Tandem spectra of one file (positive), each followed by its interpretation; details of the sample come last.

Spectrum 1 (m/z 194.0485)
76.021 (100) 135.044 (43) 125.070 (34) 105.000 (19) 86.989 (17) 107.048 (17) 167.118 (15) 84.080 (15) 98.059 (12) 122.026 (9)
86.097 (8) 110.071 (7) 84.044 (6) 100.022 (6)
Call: Best ion formula, uncertain: C6H12NO4S+. Likely class: Carboxylic acids and derivatives. Estimated probability 0.55. Retention 1.0 min.
Peak assignments: 105.000: C3H5O2S+ (loss of C3H7NO2); 100.022: C4H6NS+ (loss of C2H6O4); 98.059: C5H8NO+ (loss of CH4O3S); 86.097: C5H12N+ (loss of CO4S); 84.080: C5H10N+ (loss of CH2O4S); 84.044: C4H6NO+ (loss of C2H6O3S); 76.021: C2H6NS+ (loss of C4H6O4)

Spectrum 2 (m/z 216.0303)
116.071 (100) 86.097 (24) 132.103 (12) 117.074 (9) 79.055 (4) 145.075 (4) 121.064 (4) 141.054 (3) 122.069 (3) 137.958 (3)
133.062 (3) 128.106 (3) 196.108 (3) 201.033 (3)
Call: Formula: undetermined. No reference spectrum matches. Retention 1.2 min.

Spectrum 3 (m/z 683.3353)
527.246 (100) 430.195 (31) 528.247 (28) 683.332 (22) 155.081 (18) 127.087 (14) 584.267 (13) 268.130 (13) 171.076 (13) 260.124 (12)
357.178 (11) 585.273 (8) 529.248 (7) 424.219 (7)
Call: Best ion formula, uncertain: C29H47N8O11+. Estimated probability 0.59. Retention 2.3 min.
Peak assignments: 585.273: C26H41N4O11+ (loss of C3H6N4); 584.267: C24H38N7O10+ (loss of C5H9NO); 357.178: C16H21N8O2+; 268.130: C13H14N7+; 171.076: C7H11N2O3+; 155.081: C7H11N2O2+; 127.087: C6H11N2O+

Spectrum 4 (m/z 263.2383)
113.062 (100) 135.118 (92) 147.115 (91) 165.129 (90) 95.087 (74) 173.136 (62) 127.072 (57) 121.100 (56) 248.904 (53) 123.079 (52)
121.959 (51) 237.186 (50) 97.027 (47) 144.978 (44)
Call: Best ion formula, uncertain: C18H31O+. Possibly formed in the source. Some main peaks are unassigned, so the spectrum may be mixed. Retention 6.5 min.

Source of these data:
Species: Bacteroides fragilis
MS platform: maXis
Time: 72 h anaerobic incubation
Method: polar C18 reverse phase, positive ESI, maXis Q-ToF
Medium: fecal culture medium with bile salts
Material: bacterial culture
Extract: methanol
Strain: Bacteroides fragilis CL05T00C42
Project: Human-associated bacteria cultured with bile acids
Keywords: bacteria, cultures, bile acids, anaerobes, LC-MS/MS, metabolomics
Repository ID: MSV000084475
